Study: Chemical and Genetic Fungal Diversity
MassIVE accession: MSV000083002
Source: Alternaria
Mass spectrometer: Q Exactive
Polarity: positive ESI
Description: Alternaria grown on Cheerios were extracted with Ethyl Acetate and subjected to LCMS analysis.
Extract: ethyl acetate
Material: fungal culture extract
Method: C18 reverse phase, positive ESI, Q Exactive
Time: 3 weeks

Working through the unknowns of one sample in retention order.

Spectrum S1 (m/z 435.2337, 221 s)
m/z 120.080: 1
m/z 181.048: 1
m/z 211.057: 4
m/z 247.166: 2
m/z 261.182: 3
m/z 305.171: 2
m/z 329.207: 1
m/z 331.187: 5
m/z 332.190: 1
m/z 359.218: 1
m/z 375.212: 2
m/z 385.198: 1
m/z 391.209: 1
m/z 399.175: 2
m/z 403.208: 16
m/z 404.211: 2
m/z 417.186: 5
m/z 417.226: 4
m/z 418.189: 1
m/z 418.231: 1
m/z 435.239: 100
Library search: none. Formula: undetermined. Losses from the precursor: CH4O to 403.208, C2H4O2 to 375.212. Low-mass fragments fit 120.080 C8H10N+.

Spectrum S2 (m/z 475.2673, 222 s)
m/z 81.070: 5 C6H9+
m/z 95.085: 3
m/z 115.039: 5 C5H7O3+
m/z 121.064: 3
m/z 123.080: 6 C8H11O+
m/z 123.116: 12 C9H15+
m/z 149.096: 11 C10H13O+
m/z 159.065: 4
m/z 173.096: 4 C12H13O+
m/z 189.090: 4 C12H13O2+
m/z 220.117: 4
m/z 227.142: 9 C16H19O+
m/z 245.153: 5 C16H21O2+
m/z 260.148: 36
m/z 261.151: 7
m/z 307.168: 10
m/z 325.178: 18 C21H25O3+
m/z 343.189: 13 C21H27O4+
m/z 363.195: 4
m/z 371.184: 9 C22H27O5+
m/z 403.225: 11 C27H31O3+
m/z 421.236: 33 C27H33O4+
m/z 422.239: 5
m/z 439.246: 100 C27H35O5+
m/z 440.250: 17
m/z 457.257: 26 C27H37O6+
m/z 458.261: 5
m/z 475.271: 37 C27H39O7+ precursor
Tentative composition C27H39O7+. Confidence 0.89.

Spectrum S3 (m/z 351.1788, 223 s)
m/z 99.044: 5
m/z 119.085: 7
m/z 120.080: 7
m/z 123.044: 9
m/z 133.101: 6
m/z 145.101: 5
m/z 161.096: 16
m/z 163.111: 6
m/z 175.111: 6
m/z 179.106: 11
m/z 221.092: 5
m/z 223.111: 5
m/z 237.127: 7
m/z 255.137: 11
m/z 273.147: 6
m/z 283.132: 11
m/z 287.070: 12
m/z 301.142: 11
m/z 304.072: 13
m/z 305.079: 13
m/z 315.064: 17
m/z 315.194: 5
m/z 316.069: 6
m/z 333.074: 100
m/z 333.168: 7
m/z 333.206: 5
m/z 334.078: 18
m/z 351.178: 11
Ion C19H27O6+, likely [M+H]+ of C19H26O6; structure open. Some main peaks are unassigned, so the spectrum may be mixed.

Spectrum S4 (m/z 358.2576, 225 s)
m/z 81.070: 5 C6H9+
m/z 84.081: 6 C5H10N+
m/z 85.065: 6 C5H9O+
m/z 86.096: 6 C5H12N+
m/z 95.049: 6 C6H7O+
m/z 101.023: 12 C4H5O3+
m/z 102.091: 5 C5H12NO+
m/z 111.005: 21
m/z 123.116: 5 C9H15+
m/z 144.080: 6 C10H10N+
m/z 145.049: 6 C6H9O4+
m/z 145.101: 6 C11H13+
m/z 157.100: 4 C12H13+
m/z 179.031: 6
m/z 180.080: 8
m/z 187.147: 5 C14H19+
m/z 201.111: 11 C10H17O4+
m/z 203.104: 8
m/z 218.138: 18 C10H20NO4+
m/z 219.099: 6
m/z 258.169: 78 C13H24NO4+
m/z 259.172: 7
m/z 286.179: 9
m/z 313.215: 5
m/z 324.158: 5
m/z 341.173: 5
m/z 342.169: 23
m/z 358.257: 100 C19H36NO5+ precursor
Ion C19H36NO5+, likely [M+H]+ of C19H35NO5; structure open. A better scan would help confirm this. Confidence 0.92.
Chance of each structure for C19H35NO5 [M+H]+: 18% CCCCOC(=O)CCC(=O)OCCN1C(C)(C)CC(O)CC1(C)C (in silico) | 3% CC(C)COC(=O)CCC(=O)OCCN1C(C)(C)CC(O)CC1(C)C (in silico) | 79% not listed

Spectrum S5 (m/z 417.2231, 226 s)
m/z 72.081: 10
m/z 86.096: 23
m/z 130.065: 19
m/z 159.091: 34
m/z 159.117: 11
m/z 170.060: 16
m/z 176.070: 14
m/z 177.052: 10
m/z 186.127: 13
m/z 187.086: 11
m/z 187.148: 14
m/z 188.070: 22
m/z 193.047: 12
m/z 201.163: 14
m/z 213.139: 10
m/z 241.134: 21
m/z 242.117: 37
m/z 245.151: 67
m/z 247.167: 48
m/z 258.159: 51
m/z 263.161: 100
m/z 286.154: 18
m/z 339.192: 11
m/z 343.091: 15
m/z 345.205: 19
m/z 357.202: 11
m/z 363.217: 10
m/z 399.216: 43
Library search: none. Ranked ion formulas (unconfirmed): C20H29N6O4+, score 0.21. Losses from the precursor: C2H4O2 to 357.202. Low-mass fragments fit 159.117 C12H15+, 159.091 C10H11N2+, 130.065 C9H8N+, 86.096 C5H12N+, 72.081 C4H10N+. Possible markers: 159.091 (tryptophan immonium), 130.065 (indole methylene), 86.096 (leucine or isoleucine immonium).

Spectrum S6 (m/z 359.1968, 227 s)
m/z 72.081: 5 C4H10N+
m/z 86.096: 13 C5H12N+
m/z 130.065: 7 C9H8N+
m/z 144.080: 23 C10H10N+
m/z 145.101: 7 C11H13+
m/z 168.080: 6 C12H10N+
m/z 180.080: 36 C13H10N+
m/z 185.164: 8 C10H21N2O+
m/z 188.070: 12 C11H10NO2+
m/z 196.075: 8 C13H10NO+
m/z 201.127: 6 C14H17O+
m/z 219.099: 5
m/z 219.137: 4 C14H19O2+
m/z 258.170: 5
m/z 260.142: 5 C19H18N+
m/z 278.153: 5 C19H20NO+
m/z 282.148: 9 C18H20NO2+
m/z 286.179: 34 C18H24NO2+
m/z 296.163: 8 C19H22NO2+
m/z 298.179: 5 C19H24NO2+
m/z 306.148: 6 C20H20NO2+
m/z 313.186: 5
m/z 323.163: 4
m/z 324.158: 21 C20H22NO3+
m/z 341.174: 7
m/z 342.169: 100 C20H24NO4+
m/z 343.172: 13
m/z 359.193: 32 C20H27N2O4+ precursor
Ion C20H27N2O4+, likely [M+H]+ of C20H26N2O4; structure open. Confidence 0.78.
Chance of each structure for C20H26N2O4 [M+H]+: 17% O=C(O)CCCCCCCC1NC(C(=O)O)Cc2c1[nH]c1ccccc21 (in silico) | 83% not listed

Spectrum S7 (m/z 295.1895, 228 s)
m/z 69.033: 5 C4H5O+
m/z 81.070: 5 C6H9+
m/z 85.065: 27 C5H9O+
m/z 91.054: 3
m/z 105.070: 17 C8H9+
m/z 107.085: 3
m/z 111.044: 17 C6H7O2+
m/z 119.085: 3
m/z 121.101: 4
m/z 129.054: 100 C6H9O3+
m/z 147.116: 65 C11H15+
m/z 148.120: 4
m/z 165.127: 18 C11H17O+
m/z 181.097: 4
m/z 189.091: 4
m/z 193.049: 7
m/z 193.122: 5 C12H17O2+
m/z 203.106: 14
m/z 205.085: 6
m/z 213.091: 6
m/z 217.085: 15
m/z 231.101: 12
m/z 241.085: 42
m/z 242.088: 4
m/z 259.096: 38
m/z 260.099: 4
m/z 277.106: 20
m/z 295.189: 5 C17H27O4+ precursor
Ion C17H27O4+, likely [M+H]+ of C17H26O4; structure open. Confidence 0.75.

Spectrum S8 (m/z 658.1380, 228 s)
m/z 136.061: 3
m/z 203.070: 2
m/z 231.064: 31 C13H11O4+
m/z 232.068: 2
m/z 233.080: 3
m/z 275.054: 2
m/z 277.070: 32 C14H13O6+
m/z 278.073: 3
m/z 303.049: 16 C15H11O7+
m/z 321.059: 100 C15H13O8+
m/z 322.063: 9
m/z 373.161: 3
Tentative composition C30H28NO16+. Another ion of the same compound would help confirm this. Confidence 0.77.

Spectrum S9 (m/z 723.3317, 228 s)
m/z 177.052: 3
m/z 193.047: 3
m/z 219.098: 10 C11H16NaO3+
m/z 373.161: 100 C19H26NaO6+
m/z 374.164: 13
Tentative composition C38H52NaO12+. Confidence 0.77.

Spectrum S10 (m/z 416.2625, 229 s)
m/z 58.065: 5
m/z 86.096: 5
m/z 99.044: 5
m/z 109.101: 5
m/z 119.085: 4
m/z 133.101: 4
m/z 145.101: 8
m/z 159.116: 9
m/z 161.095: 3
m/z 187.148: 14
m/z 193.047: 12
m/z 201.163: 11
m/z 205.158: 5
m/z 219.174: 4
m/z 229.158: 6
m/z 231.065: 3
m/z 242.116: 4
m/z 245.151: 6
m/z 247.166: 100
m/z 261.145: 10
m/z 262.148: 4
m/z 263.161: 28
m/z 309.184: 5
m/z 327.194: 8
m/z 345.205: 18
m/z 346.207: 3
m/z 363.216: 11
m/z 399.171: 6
Ion C21H38NO7+, likely [M+NH4]+ of C21H34O7; structure open. Some main peaks are unassigned, so the spectrum may be mixed.

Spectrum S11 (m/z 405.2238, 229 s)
m/z 85.028: 2 C4H5O2+
m/z 95.049: 2 C6H7O+
m/z 97.065: 2 C6H9O+
m/z 107.085: 2 C8H11+
m/z 109.101: 2 C8H13+
m/z 123.044: 2 C7H7O2+
m/z 133.101: 2 C10H13+
m/z 145.101: 4 C11H13+
m/z 163.036: 2 C7H8NaO3+
m/z 187.147: 4 C14H19+
m/z 215.142: 2 C15H19O+
m/z 247.166: 21 C14H24NaO2+
m/z 248.170: 4
m/z 259.132: 2
m/z 265.044: 4
m/z 265.177: 5 C14H26NaO3+
m/z 287.054: 2
m/z 293.039: 4
m/z 309.183: 4 C21H25O2+
m/z 327.194: 7 C21H27O3+
m/z 339.044: 3
m/z 345.204: 2 C21H29O4+
m/z 362.062: 2
m/z 365.023: 3
m/z 387.176: 4
m/z 387.216: 9
m/z 388.218: 2
m/z 405.225: 100 C21H34NaO6+ precursor
Tentative composition C21H34NaO6+. Confidence 0.90.

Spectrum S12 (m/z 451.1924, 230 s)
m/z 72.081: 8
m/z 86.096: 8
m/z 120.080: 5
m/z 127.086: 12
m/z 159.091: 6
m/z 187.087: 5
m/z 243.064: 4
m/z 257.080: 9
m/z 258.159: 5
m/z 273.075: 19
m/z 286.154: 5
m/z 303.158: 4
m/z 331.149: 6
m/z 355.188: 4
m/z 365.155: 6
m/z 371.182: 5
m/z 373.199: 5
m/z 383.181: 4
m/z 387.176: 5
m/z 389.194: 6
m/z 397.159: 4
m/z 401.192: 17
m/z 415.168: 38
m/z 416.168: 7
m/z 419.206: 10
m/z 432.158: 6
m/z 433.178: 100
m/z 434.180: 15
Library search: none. Formula: undetermined. Low-mass fragments fit 159.091 C10H11N2+, 127.086 C6H11N2O+, 120.080 C8H10N+, 86.096 C5H12N+, 72.081 C4H10N+.

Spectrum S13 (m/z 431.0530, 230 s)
m/z 86.096: 7
m/z 141.102: 8
m/z 159.091: 4
m/z 243.065: 3
m/z 272.175: 3
m/z 273.075: 3
m/z 300.031: 6 C15H10NO4S+
m/z 300.169: 3
m/z 301.153: 2
m/z 328.026: 15 C16H10NO5S+
m/z 330.041: 3
m/z 370.024: 4
m/z 374.031: 74 C17H12NO7S+
m/z 375.035: 9
m/z 385.047: 100 C18H13N2O6S+
m/z 386.050: 14
m/z 431.052: 8 C19H15N2O8S+ precursor
Ion C19H15N2O8S+, likely [M+H]+ of C19H14N2O8S; structure open. Confidence 0.77.

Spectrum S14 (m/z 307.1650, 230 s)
m/z 72.081: 43 C4H10N+
m/z 81.070: 5 C6H9+
m/z 84.081: 4 C5H10N+
m/z 93.070: 4 C7H9+
m/z 95.085: 4 C7H11+
m/z 99.044: 4 C5H7O2+
m/z 112.075: 25 C6H10NO+
m/z 113.059: 6 C6H9O2+
m/z 114.091: 83 C6H12NO+
m/z 119.085: 4 C9H11+
m/z 120.080: 100 C8H10N+
m/z 121.084: 4
m/z 133.101: 5 C10H13+
m/z 140.070: 30 C7H10NO2+
m/z 142.086: 22 C7H12NO2+
m/z 149.060: 4 C9H9O2+
m/z 149.096: 4 C10H13O+
m/z 159.065: 11 C7H11O4+
m/z 161.096: 6 C11H13O+
m/z 166.086: 88 C9H12NO2+
m/z 167.090: 5
m/z 176.068: 11
m/z 262.154: 5
m/z 271.168: 6
m/z 276.995: 4
m/z 288.194: 7
m/z 289.143: 6
m/z 289.179: 8
Tentatively Acetyl-valyl-phenylalanine, CC(=O)NC(C(=O)NC(Cc1ccccc1)C(=O)O)C(C)C or a related isomer (C16H22N2O4, [M+H]+). Likely class: Carboxylic acids and derivatives. Confidence 0.53.
Chance of each structure for C16H22N2O4 [M+H]+: 53% Acetyl-valyl-phenylalanine, CC(=O)NC(C(=O)NC(Cc1ccccc1)C(=O)O)C(C)C | 47% not listed

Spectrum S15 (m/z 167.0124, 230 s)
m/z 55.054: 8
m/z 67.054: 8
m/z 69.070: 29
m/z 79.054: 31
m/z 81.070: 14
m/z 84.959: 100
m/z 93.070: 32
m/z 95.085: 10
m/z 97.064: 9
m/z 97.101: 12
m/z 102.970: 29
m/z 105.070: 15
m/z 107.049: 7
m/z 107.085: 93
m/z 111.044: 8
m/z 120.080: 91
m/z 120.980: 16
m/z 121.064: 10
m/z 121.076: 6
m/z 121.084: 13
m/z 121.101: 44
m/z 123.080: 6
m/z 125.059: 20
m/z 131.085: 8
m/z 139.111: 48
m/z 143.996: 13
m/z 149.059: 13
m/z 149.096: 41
Likely inorganic or metal-containing ion. A better scan would help confirm this. Confidence 0.78.

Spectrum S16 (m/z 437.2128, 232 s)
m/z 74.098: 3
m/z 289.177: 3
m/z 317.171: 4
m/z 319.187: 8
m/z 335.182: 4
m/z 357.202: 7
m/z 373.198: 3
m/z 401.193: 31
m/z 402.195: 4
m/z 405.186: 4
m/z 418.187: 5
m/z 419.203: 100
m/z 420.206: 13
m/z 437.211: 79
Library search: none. Ranked ion formulas (unconfirmed): C21H34NaO8+, score 0.20. Losses from the precursor: H2O to 419.203, 2 H2O to 401.193.

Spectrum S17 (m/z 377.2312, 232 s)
m/z 71.049: 16 C4H7O+
m/z 95.049: 37 C6H7O+
m/z 107.085: 20 C8H11+
m/z 109.101: 26 C8H13+
m/z 119.085: 22 C9H11+
m/z 121.101: 19 C9H13+
m/z 123.044: 71 C7H7O2+
m/z 125.096: 23 C8H13O+
m/z 127.111: 17 C8H15O+
m/z 133.101: 19 C10H13+
m/z 145.101: 60 C11H13+
m/z 147.116: 16 C11H15+
m/z 155.070: 20 C8H11O3+
m/z 187.148: 55 C14H19+
m/z 201.091: 17 C13H13O2+
m/z 205.158: 38 C14H21O+
m/z 213.127: 24 C15H17O+
m/z 241.122: 24
m/z 257.153: 17 C17H21O2+
m/z 273.147: 34 C17H21O3+
m/z 281.189: 19 C20H25O+
m/z 309.184: 26 C21H25O2+
m/z 327.194: 46 C21H27O3+
m/z 341.173: 18
m/z 341.210: 45 C22H29O3+
m/z 359.146: 100
m/z 359.219: 55
m/z 377.233: 17 C22H33O5+ precursor
Ion C22H33O5+, likely [M+H]+ of C22H32O5; structure open. Likely class: Prenol lipids. Confidence 0.75.

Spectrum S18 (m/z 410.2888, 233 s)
m/z 95.049: 11 C6H7O+
m/z 107.085: 10 C8H11+
m/z 109.101: 21 C8H13+
m/z 119.085: 17 C9H11+
m/z 121.101: 18 C9H13+
m/z 123.044: 20 C7H7O2+
m/z 141.054: 17 C7H9O3+
m/z 145.101: 13 C11H13+
m/z 147.116: 15 C11H15+
m/z 187.148: 13 C14H19+
m/z 189.163: 43 C14H21+
m/z 221.115: 15
m/z 243.137: 10
m/z 311.199: 21 C21H27O2+
m/z 329.210: 76 C21H29O3+
m/z 330.213: 10
m/z 337.063: 18
m/z 347.220: 79 C21H31O4+
m/z 348.223: 11
m/z 359.145: 51
m/z 360.148: 100
m/z 361.151: 10
m/z 365.058: 45
m/z 365.231: 26 C21H33O5+
m/z 383.068: 15
m/z 391.213: 10
m/z 392.120: 13
m/z 392.174: 13
Ion C23H40NO5+, likely [M+NH4]+ of C23H36O5; structure open. Likely class: Prenol lipids. Confidence 0.93.

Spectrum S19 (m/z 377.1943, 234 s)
m/z 71.049: 16 C4H7O+
m/z 95.049: 50 C6H7O+
m/z 107.085: 20 C8H11+
m/z 109.101: 18 C8H13+
m/z 119.085: 21 C9H11+
m/z 121.101: 21 C9H13+
m/z 123.044: 100 C7H7O2+
m/z 125.096: 17 C8H13O+
m/z 133.101: 21 C10H13+
m/z 145.101: 59 C11H13+
m/z 155.070: 25 C8H11O3+
m/z 187.148: 52 C14H19+
m/z 201.090: 18 C13H13O2+
m/z 201.127: 20 C14H17O+
m/z 205.158: 40 C14H21O+
m/z 213.127: 26 C15H17O+
m/z 219.137: 20 C14H19O2+
m/z 241.121: 22 C16H17O2+
m/z 257.153: 16 C17H21O2+
m/z 273.147: 31 C17H21O3+
m/z 281.189: 19 C20H25O+
m/z 299.199: 16 C20H27O2+
m/z 309.184: 26
m/z 327.194: 46
m/z 341.173: 25 C21H25O4+
m/z 341.211: 46
m/z 359.146: 64
m/z 359.220: 46
Ion C21H29O6+, likely [M+H]+ of C21H28O6; structure open. Confidence 0.79.
